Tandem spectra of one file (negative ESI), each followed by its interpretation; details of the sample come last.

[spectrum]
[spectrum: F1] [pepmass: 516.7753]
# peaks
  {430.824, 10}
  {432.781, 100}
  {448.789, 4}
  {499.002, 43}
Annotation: Likely inorganic or metal-containing ion. The spectrum may be mixed. Retention time: 11.3 min. Collision energy 35.

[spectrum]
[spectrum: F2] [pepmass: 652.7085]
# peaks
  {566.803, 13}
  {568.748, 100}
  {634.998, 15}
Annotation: Likely inorganic or metal-containing ion. Retention time: 11.4 min. Collision energy 35.

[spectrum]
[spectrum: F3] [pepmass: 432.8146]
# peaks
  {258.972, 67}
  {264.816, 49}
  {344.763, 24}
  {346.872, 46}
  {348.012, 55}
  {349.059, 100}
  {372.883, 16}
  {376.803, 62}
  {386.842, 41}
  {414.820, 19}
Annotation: Likely inorganic or metal-containing ion. Retention time: 11.4 min. Collision energy 35.

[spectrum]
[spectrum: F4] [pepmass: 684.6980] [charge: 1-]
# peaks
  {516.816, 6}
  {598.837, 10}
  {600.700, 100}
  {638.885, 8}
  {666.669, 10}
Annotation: Likely inorganic or metal-containing ion. Retention time: 11.4 min. Collision energy 35.

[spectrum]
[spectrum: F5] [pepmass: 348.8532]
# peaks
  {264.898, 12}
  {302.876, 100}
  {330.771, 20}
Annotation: Likely inorganic or metal-containing ion. Retention time: 11.4 min. Collision energy 35.

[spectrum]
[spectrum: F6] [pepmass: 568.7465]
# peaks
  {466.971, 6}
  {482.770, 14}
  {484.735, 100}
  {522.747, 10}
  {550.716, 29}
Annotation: Likely inorganic or metal-containing ion. Retention time: 11.4 min. Collision energy 35.

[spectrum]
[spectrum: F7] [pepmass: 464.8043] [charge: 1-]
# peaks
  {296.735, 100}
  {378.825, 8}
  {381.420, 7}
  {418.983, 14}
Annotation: Likely inorganic or metal-containing ion. Retention time: 11.4 min. Collision energy 35.

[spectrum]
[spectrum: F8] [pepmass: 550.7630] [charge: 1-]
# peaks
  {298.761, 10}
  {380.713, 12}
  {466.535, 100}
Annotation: Likely inorganic or metal-containing ion. Retention time: 11.4 min. Collision energy 35.

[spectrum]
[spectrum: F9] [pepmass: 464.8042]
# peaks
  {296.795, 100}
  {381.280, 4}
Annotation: Likely inorganic or metal-containing ion. Retention time: 11.5 min. Collision energy 35.

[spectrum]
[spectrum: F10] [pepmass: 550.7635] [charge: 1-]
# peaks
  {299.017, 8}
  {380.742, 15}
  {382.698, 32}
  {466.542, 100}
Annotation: Likely inorganic or metal-containing ion. Retention time: 11.5 min. Collision energy 35.

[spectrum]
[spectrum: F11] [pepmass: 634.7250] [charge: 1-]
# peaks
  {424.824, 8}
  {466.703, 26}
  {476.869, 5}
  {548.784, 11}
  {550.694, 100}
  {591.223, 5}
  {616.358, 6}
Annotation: Likely inorganic or metal-containing ion. Retention time: 11.7 min. Collision energy 35.

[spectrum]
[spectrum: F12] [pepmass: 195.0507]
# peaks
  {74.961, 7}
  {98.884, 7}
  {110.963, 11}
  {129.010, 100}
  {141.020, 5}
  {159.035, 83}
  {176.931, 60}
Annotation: Ion formula probably C6H11O7-. Some main peaks are unassigned, so the spectrum may be mixed. Retention time: 11.8 min. Collision energy 35.

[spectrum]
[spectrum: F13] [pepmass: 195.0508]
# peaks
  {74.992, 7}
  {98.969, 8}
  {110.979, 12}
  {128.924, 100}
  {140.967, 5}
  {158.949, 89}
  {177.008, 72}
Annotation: Ion formula probably C6H11O7-. This scan alone may not settle the call. Some main peaks are unassigned, so the spectrum may be mixed. Retention time: 11.8 min. Collision energy 35.

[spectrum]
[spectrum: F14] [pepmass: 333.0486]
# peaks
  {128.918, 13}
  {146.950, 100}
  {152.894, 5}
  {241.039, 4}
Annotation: Likely inorganic or metal-containing ion. Retention time: 12.0 min. Collision energy 35.

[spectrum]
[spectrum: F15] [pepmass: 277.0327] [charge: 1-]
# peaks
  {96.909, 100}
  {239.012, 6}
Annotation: Likely inorganic or metal-containing ion. Retention time: 12.1 min. Collision energy 35.

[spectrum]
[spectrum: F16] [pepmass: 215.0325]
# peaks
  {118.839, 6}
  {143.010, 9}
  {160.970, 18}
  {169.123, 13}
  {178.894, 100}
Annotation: Ion formula probably C5H12O7P-. Some main peaks are unassigned, so the spectrum may be mixed. Retention time: 12.1 min. Collision energy 35.

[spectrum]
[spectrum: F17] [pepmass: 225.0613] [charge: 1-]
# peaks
  {179.019, 100} [C5H7O7- (C2H6O lost)]
  {207.124, 9}
Annotation: Ion formula probably C7H13O8-. Retention time: 12.1 min. Collision energy 35.

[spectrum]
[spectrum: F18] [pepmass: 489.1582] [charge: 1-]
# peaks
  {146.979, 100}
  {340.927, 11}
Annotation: Candidate ion formulas, none certain: C24H24F3N4O2S- (score 0.15, explains 61%). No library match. Retention time: 12.2 min. Collision energy 35.

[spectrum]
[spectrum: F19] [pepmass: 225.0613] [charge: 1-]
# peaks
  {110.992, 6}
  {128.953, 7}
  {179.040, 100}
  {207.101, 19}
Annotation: Ion formula probably C7H13O8-. This scan alone may not settle the call. Some main peaks are unassigned, so the spectrum may be mixed. Retention time: 12.2 min. Collision energy 35.

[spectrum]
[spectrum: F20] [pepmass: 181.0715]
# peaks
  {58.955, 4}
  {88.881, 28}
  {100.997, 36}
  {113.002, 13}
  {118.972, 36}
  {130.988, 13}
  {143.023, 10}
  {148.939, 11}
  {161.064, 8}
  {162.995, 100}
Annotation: Ion formula probably C6H13O6-. This scan alone may not settle the call. Some main peaks are unassigned, so the spectrum may be mixed. The spectrum may be mixed. Retention time: 12.2 min. Collision energy 35.

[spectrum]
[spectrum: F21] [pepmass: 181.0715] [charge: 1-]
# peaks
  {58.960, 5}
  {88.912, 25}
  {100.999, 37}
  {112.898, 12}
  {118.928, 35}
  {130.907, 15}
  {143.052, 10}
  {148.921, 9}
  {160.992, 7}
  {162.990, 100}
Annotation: Ion formula probably C6H13O6-. Some main peaks are unassigned, so the spectrum may be mixed. Retention time: 12.2 min. Collision energy 35.

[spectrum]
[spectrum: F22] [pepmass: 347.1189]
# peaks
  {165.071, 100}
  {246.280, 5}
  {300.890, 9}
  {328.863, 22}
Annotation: Candidate ion formulas, none certain: C24H15N2O- (score 0.50, explains 50%). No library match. Retention time: 12.2 min. Collision energy 35.

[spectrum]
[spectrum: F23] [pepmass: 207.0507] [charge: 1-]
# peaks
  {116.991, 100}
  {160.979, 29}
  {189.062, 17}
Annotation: Ion formula probably C7H11O7-. This ion alone may not settle the call. Some main peaks are unassigned, so the spectrum may be mixed. Retention time: 12.2 min. Collision energy 35.

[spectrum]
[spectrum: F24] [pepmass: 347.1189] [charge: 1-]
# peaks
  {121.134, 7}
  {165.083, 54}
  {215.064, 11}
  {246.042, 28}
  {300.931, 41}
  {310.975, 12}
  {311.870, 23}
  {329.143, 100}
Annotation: Ion formula probably C16H19N4O3S-. Some main peaks are unassigned, so the spectrum may be mixed. Retention time: 12.3 min. Collision energy 35.

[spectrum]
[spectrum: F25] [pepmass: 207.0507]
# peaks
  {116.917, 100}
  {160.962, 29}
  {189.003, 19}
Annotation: Ion formula probably C7H11O7-. This ion alone may not settle the call. Some main peaks are unassigned, so the spectrum may be mixed. The spectrum may be mixed. Retention time: 12.3 min. Collision energy 35.

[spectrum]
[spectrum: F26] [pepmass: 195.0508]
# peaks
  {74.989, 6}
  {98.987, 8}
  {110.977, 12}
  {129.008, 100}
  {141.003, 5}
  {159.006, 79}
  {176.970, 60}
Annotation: Ion formula probably C6H11O7-. This scan alone may not settle the call. Some main peaks are unassigned, so the spectrum may be mixed. Retention time: 12.3 min. Collision energy 35.

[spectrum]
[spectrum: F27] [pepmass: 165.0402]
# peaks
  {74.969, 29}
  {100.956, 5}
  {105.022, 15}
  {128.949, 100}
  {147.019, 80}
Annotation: Ion formula probably C5H9O6-. Some main peaks are unassigned, so the spectrum may be mixed. Retention time: 12.3 min. Collision energy 35.

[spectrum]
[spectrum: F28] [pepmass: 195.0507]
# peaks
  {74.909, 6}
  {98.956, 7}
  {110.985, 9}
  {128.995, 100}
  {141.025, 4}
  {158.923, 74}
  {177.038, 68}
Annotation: Ion formula probably C6H11O7-. This scan alone may not settle the call. Some main peaks are unassigned, so the spectrum may be mixed. Retention time: 12.3 min. Collision energy 35.

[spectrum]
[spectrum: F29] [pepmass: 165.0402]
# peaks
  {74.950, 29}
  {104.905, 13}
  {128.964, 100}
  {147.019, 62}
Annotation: Ion formula probably C5H9O6-. This scan alone may not settle the call. Some main peaks are unassigned, so the spectrum may be mixed. Retention time: 12.4 min. Collision energy 35.

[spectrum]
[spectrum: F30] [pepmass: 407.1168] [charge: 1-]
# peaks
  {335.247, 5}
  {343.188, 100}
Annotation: Ion formula probably C20H23O7S-. This scan alone may not settle the call. Some main peaks are unassigned, so the spectrum may be mixed. Retention time: 12.5 min. Collision energy 35.

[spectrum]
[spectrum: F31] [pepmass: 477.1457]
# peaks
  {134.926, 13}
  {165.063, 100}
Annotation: Candidate ion formulas, none certain: C17H25N4O12- (score 0.09, explains 65%). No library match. Retention time: 12.7 min. Collision energy 35.

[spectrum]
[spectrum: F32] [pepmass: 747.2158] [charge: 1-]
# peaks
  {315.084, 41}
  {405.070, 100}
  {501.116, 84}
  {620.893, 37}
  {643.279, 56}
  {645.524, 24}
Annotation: Candidate ion formulas, none certain: C46H36FN2O3S2- (score 0.11, explains 75%). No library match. Retention time: 12.8 min. Collision energy 35.

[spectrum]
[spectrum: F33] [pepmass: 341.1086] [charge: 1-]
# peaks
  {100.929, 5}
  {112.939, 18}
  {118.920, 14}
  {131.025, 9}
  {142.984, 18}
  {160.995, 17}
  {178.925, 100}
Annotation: Ion formula probably C12H21O11-. Some main peaks are unassigned, so the spectrum may be mixed. Retention time: 12.9 min. Collision energy 35.

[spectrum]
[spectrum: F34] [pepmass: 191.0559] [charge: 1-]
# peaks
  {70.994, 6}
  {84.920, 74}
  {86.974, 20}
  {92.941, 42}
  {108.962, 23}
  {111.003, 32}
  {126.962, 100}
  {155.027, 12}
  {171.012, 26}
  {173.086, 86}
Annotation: Ion formula probably C7H11O6-. Some main peaks are unassigned, so the spectrum may be mixed. The spectrum may be mixed. Retention time: 13.2 min. Collision energy 35.

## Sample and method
Listed for the study as a whole: Petroselinum crispum, blank sample
MS platform: LTQ-FT (Thermo Fisher Scientific)
Sample: organism: Petroselinum crispum; tissue: shoot; treatment: cultivation shelf grown, 15N labeled; cultivar: Paramount
Study: LC-MS analysis of parsley
